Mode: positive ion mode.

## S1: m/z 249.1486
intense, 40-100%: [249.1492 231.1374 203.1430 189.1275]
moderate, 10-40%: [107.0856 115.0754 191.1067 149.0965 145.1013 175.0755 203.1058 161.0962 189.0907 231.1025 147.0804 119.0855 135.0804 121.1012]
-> Ion C15H21O3+, likely [M+H]+ of C15H20O3; structure open. Class: Prenol lipids. RT = 5.6 min.
Peak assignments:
249.1492 C15H21O3+ (precursor)
231.1374 C15H19O2+ (H2O lost)
203.1430 C14H19O+ (CH2O2 lost)
203.1058 C13H15O2+ (C2H6O lost)
191.1067 C12H15O2+ (C3H6O lost)
189.1275 C13H17O+ (C2H4O2 lost)
189.0907 C12H13O2+ (C3H8O lost)
175.0755 C11H11O2+ (C4H10O lost)
161.0962 C11H13O+ (C4H8O2 lost)
149.0965 C10H13O+ (C5H8O2 lost)
147.0804 C10H11O+ (C5H10O2 lost)
145.1013 C11H13+ (C4H8O3 lost)
135.0804 C9H11O+ (C6H10O2 lost)
121.1012 C9H13+ (C6H8O3 lost)
119.0855 C9H11+ (C6H10O3 lost)
115.0754 C6H11O2+ (C9H10O lost)
107.0856 C8H11+ (C7H10O3 lost)

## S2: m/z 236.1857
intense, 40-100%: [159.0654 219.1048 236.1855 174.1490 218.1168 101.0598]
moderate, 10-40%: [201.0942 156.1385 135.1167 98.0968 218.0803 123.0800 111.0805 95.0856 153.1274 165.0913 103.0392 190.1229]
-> Ion formula probably C11H26NO4+. A better scan would help confirm this. RT = 5.6 min

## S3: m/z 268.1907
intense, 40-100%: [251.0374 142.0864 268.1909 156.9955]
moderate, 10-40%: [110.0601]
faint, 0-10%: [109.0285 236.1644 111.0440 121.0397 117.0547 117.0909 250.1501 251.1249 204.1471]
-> Ion C15H26NO3+, likely [M+H]+ of C15H25NO3; structure open. Some main peaks are unassigned, so the spectrum may be mixed. RT = 5.6 min

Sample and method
Source given for the study: environmental samples
MS platform: Q Exactive
Preparation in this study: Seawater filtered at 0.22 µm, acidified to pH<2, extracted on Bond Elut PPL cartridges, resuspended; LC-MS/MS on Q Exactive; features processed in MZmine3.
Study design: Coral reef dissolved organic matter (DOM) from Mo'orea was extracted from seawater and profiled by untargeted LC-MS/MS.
Setting: coral reef, Mo'orea
Method: Q Exactive LC-MS/MS, PPL extract
Material: seawater DOM (PPL extract)
Data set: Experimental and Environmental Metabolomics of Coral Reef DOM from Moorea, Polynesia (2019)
